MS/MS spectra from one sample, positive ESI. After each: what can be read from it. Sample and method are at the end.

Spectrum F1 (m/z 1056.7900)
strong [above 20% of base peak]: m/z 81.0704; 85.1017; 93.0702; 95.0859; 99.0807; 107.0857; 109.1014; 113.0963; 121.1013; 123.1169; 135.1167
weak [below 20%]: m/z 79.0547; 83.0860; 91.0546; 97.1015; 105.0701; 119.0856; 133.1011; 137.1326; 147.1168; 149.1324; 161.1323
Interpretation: Low-mass fragments fit 161.1323 C12H17+, 149.1324 C11H17+, 147.1168 C11H15+, 137.1326 C10H17+, 133.1011 C10H13+, 119.0856 C9H11+, 113.0963 C7H13O+, 109.1014 C8H13+, 107.0857 C8H11+, 105.0701 C8H9+, 99.0807 C6H11O+, 97.1015 C7H13+, 95.0859 C7H11+, 93.0702 C7H9+, 91.0546 C7H7+, 85.1017 C6H13+, 83.0860 C6H11+, 81.0704 C6H9+, 79.0547 C6H7+. Observed at 9.4 min.

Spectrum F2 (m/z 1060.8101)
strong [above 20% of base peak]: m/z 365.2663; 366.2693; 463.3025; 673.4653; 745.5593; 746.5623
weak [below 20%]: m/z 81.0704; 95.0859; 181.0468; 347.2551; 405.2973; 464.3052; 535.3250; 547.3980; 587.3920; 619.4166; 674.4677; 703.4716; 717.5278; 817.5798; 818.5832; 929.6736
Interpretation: Low-mass fragments fit 95.0859 C7H11+, 81.0704 C6H9+. Observed at 9.4 min.

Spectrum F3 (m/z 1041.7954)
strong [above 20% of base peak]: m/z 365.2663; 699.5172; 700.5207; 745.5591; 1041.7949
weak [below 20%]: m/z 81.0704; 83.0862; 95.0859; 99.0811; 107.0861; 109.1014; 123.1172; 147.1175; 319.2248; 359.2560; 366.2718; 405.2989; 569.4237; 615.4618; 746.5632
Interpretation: Low-mass fragments fit 95.0859 C7H11+, 81.0704 C6H9+. Observed at 9.4 min.

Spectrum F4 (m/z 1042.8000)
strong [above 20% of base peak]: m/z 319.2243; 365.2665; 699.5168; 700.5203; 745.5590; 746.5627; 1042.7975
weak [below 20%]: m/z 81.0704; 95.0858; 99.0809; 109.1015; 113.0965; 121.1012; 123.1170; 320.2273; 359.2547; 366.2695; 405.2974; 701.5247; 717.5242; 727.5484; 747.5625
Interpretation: Low-mass fragments fit 109.1015 C8H13+, 99.0809 C6H11O+, 95.0858 C7H11+, 81.0704 C6H9+. Observed at 9.4 min.

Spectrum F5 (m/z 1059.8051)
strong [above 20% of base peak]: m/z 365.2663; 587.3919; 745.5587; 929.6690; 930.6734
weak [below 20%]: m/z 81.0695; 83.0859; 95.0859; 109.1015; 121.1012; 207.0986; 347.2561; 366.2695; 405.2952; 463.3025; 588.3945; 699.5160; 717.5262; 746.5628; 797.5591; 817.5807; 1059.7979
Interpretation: Low-mass fragments fit 95.0859 C7H11+, 81.0695 C6H9+. Observed at 9.4 min.

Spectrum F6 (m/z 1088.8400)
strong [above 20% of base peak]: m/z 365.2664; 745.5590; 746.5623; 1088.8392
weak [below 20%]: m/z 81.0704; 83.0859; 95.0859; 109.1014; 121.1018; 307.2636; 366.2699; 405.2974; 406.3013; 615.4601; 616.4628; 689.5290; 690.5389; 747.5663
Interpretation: Likely formula C63H116O12 ([M+Na]+, ion C63H116NaO12+). Class: Glycerolipids. The selected precursor is its M+1 isotope peak. Confidence 0.82. Observed at 9.4 min.

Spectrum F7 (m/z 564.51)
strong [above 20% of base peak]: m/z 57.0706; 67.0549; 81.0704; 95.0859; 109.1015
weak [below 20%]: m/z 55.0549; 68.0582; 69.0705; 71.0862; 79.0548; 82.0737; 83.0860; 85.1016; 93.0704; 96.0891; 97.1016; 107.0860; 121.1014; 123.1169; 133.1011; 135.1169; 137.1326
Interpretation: Low-mass fragments fit 137.1326 C10H17+, 133.1011 C10H13+, 109.1015 C8H13+, 107.0860 C8H11+, 97.1016 C7H13+, 95.0859 C7H11+, 93.0704 C7H9+, 85.1016 C6H13+, 83.0860 C6H11+, 81.0704 C6H9+, 79.0548 C6H7+, 71.0862 C5H11+, 69.0705 C5H9+, 67.0549 C5H7+. Observed at 9.4 min.

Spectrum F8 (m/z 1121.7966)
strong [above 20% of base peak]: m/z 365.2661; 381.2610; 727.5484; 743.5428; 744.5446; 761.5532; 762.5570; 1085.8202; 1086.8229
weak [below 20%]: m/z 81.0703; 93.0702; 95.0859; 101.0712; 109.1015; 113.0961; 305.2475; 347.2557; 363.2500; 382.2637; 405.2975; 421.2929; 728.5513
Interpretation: Low-mass fragments fit 95.0859 C7H11+, 81.0703 C6H9+. Observed at 9.5 min.

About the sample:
Organism: Euphorbiaceae
Acquired on: Q-Exactive Plus
Preparation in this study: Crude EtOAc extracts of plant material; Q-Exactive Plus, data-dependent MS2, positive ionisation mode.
Method: Q-Exactive Plus, ddMS2, positive mode
Material: plant crude extract
Setting: New Caledonia
Extract: ethyl acetate
Project: New Caledonian Euphorbiaceae part1
Accession: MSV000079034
